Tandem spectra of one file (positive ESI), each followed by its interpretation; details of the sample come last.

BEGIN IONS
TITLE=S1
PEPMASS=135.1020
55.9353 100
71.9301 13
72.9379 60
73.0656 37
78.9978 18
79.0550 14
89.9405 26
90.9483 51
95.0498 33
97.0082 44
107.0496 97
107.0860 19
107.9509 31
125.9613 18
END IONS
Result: C6H15O3+; most likely C6H14O3 as [M+H]+. No structure assigned. Much of the strong signal is not assigned to this ion. tR 6.9 min.

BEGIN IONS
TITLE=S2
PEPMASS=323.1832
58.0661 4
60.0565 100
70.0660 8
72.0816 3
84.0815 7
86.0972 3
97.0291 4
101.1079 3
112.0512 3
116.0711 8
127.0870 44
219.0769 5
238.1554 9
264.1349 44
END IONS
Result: Best ion formula, uncertain: C14H23N6O3+. (p = 0.58). tR 7.0 min.

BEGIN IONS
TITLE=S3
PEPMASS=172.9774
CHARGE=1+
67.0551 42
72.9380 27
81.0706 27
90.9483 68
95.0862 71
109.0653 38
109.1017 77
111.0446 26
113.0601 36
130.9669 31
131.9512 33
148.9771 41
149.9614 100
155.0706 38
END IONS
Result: Losses from the precursor: C2H2O to 130.9669. tR 7.0 min.

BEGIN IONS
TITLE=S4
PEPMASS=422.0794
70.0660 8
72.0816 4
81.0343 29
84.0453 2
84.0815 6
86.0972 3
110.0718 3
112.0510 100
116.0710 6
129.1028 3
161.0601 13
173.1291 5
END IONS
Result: Small ions: 116.0710 C5H10NO2+, 84.0815 C5H10N+, 81.0343 C5H5O+, 70.0660 C4H8N+. tR 6.9 min.

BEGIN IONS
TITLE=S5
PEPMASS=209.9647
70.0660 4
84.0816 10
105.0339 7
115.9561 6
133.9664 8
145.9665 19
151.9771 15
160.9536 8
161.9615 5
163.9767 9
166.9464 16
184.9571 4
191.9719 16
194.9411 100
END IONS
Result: Likely inorganic or metal-containing ion. (p = 0.80). tR 6.8 min.

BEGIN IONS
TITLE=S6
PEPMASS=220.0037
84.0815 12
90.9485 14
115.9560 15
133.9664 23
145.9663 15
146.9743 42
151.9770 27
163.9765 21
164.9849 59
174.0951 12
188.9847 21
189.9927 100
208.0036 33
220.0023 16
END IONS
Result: Probably not a sample metabolite as such: iron adduct ion, FeC6H12O5+. (p = 0.92). tR 6.6 min.

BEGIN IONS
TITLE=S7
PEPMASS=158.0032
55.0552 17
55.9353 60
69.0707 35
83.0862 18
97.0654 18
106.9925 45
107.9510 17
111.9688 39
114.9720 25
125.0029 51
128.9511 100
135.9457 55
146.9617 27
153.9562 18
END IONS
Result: No confident match or formula. tR 6.8 min.

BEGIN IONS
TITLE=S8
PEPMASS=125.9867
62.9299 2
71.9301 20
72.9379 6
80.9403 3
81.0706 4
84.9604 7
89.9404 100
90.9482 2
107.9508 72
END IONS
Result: Likely inorganic or metal-containing ion. (p = 0.80). tR 6.9 min.

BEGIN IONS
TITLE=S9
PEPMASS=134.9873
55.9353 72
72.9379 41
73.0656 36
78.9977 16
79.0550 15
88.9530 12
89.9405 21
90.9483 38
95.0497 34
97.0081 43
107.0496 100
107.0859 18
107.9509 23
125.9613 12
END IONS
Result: Likely inorganic or metal-containing ion. (p = 0.80). tR 6.9 min.

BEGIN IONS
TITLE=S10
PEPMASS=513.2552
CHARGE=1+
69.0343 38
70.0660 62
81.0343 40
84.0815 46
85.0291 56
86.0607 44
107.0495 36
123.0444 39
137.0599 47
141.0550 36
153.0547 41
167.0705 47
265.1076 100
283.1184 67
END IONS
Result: Small ions: 86.0607 C4H8NO+, 85.0291 C4H5O2+, 84.0815 C5H10N+, 81.0343 C5H5O+, 70.0660 C4H8N+. tR 6.7 min.

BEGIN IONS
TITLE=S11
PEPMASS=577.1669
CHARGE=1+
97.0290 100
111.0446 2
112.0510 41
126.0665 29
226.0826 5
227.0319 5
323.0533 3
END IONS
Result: Small ions: 126.0665 C5H8N3O+, 97.0290 C5H5O2+. Tentative formulas, best first: C18H35N4O13P2+ 0.31. tR 7.0 min.

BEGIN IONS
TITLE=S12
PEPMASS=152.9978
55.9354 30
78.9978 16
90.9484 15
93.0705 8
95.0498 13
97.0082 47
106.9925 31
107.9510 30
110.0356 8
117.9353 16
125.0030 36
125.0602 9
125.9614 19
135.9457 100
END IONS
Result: Probably not a sample metabolite as such: iron adduct ion, FeC4H10ONa+. (p = 0.97). tR 7.0 min.

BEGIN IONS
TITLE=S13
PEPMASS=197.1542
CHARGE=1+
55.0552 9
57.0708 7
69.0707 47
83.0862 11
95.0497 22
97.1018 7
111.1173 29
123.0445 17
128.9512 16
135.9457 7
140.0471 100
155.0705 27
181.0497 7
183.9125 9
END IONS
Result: Best ion formula, uncertain: C12H21O2+. Much of the strong signal is not assigned to this ion. tR 6.7 min.

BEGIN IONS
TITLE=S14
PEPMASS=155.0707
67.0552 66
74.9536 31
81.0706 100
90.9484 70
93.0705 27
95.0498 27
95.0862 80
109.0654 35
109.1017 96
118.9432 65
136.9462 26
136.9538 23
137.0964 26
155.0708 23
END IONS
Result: Losses from the precursor: CH2O2 to 109.0654, C2H4O2 to 95.0498, C2H2O3 to 81.0706. Composition C8H11O3+; not identified further. tR 6.8 min.

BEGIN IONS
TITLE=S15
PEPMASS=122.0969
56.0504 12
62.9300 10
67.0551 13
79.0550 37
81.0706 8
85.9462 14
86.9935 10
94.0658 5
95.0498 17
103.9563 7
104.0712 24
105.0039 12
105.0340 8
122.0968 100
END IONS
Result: Losses from the precursor: C2H4 to 94.0658. Best ion formula, uncertain: C8H12N+. This ion alone may not settle the call. tR 6.8 min.

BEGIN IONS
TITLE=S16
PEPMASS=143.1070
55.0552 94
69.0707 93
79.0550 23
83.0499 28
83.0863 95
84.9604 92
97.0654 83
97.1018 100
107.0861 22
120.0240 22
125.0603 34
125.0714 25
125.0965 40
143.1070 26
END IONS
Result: Losses from the precursor: H2O to 125.0965, CH2O2 to 97.1018, C2H6O to 97.0654, C2H4O2 to 83.0863. C8H15O2+; most likely C8H14O2 as [M+H]+. No structure assigned. (p = 0.84). tR 6.9 min.

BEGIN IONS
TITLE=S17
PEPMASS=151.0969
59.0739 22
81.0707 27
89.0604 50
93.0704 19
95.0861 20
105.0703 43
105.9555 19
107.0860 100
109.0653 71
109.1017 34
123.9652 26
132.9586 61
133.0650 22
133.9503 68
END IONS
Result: Best ion formula, uncertain: C6H15O4+. Much of the strong signal is not assigned to this ion. tR 6.9 min.

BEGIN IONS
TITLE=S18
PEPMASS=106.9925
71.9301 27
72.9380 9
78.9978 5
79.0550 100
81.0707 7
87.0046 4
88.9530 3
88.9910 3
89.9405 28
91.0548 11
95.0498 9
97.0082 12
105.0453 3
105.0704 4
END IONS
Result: Unassigned. tR 6.8 min.

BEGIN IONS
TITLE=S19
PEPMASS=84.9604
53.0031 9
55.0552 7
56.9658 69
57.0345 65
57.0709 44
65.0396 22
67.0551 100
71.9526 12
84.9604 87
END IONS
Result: Losses from the precursor: CO to 56.9658. tR 6.8 min.

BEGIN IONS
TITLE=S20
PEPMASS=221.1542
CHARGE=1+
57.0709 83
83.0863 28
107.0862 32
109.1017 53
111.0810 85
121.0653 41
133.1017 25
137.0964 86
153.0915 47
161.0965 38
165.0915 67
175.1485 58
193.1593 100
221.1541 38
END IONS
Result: The ion at 111.0810 would be the monomer if this is a proton-bound dimer. Losses from the precursor: CO to 193.1593, CH2O2 to 175.1485, C4H8 to 165.0915, C5H8 to 153.0915. Small ions: 133.1017 C10H13+, 109.1017 C8H13+, 107.0862 C8H11+, 83.0863 C6H11+, 57.0709 C4H9+. tR 6.9 min.

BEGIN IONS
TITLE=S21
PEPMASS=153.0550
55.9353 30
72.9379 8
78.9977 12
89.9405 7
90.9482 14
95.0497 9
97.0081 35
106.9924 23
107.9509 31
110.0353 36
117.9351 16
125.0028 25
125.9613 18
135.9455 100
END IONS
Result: Composition C8H9O3+; not identified further. This ion alone may not settle the call. Much of the strong signal is not assigned to this ion. tR 6.7 min.

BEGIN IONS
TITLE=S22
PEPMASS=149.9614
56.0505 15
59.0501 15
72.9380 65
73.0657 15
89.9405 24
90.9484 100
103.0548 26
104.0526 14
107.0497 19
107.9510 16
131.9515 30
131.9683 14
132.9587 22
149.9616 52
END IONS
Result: Likely inorganic or metal-containing ion. (p = 0.80). tR 7.0 min.

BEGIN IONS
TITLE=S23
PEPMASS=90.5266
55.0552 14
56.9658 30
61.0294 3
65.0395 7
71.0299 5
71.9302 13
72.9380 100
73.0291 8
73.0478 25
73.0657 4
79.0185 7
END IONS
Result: No annotation. tR 6.9 min.

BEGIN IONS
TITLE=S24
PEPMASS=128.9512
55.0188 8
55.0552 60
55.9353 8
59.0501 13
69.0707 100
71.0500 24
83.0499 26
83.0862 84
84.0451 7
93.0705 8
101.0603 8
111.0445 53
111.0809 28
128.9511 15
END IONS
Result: Best ion formula, uncertain: C2H3Cl2O2+. The call may need more than this one scan. Much of the strong signal is not assigned to this ion. tR 7.0 min.

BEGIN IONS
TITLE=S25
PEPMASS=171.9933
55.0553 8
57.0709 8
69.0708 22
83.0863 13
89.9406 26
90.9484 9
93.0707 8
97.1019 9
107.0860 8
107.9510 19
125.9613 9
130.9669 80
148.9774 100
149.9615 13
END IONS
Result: Unknown. tR 6.8 min.

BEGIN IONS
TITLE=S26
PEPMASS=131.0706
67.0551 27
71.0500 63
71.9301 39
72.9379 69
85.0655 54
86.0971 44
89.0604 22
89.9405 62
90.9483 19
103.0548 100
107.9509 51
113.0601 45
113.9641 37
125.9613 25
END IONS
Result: Losses from the precursor: H2O to 113.0601, CH2O2 to 85.0655, C2H4O2 to 71.0500, CH2O2 + H2O to 67.0551. Small ions: 89.0604 C4H9O2+, 85.0655 C5H9O+, 71.0500 C4H7O+, 67.0551 C5H7+. tR 6.9 min.

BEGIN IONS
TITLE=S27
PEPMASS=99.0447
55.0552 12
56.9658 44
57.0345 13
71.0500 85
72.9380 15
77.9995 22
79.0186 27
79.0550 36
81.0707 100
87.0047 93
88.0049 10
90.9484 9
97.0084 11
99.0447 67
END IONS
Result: Losses from the precursor: CO to 71.0500, C2H2O to 57.0345, CO2 to 55.0552. Best ion formula, uncertain: C5H7O2+. Much of the strong signal is not assigned to this ion. tR 6.8 min.

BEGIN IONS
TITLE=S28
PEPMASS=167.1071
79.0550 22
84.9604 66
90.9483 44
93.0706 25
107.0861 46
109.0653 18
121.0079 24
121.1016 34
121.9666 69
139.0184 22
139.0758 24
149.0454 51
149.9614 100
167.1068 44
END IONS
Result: Losses from the precursor: C2H4 to 139.0758, CH2O2 to 121.1016, C2H4O2 to 107.0861. C10H15O2+; most likely C10H14O2 as [M+H]+. No structure assigned. Much of the strong signal is not assigned to this ion. tR 6.8 min.

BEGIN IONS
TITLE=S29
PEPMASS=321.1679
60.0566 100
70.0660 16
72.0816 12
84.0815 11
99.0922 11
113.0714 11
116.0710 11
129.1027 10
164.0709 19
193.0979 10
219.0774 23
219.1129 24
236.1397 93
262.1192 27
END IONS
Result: Small ions: 116.0710 C5H10NO2+, 113.0714 C5H9N2O+, 99.0922 C5H11N2+, 72.0816 C4H10N+, 70.0660 C4H8N+. Tentative formulas, best first: C14H21N6O3+ 0.12. tR 6.7 min.

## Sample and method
Organism: Mus musculus
Acquired on: Q-Exactive
Study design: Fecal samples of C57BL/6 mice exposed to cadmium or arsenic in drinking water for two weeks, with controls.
Method: nanoLC Q-Exactive positive DDA
Time: 2 weeks exposure
Material: feces
Medium: drinking water
Strain: C57BL/6
Data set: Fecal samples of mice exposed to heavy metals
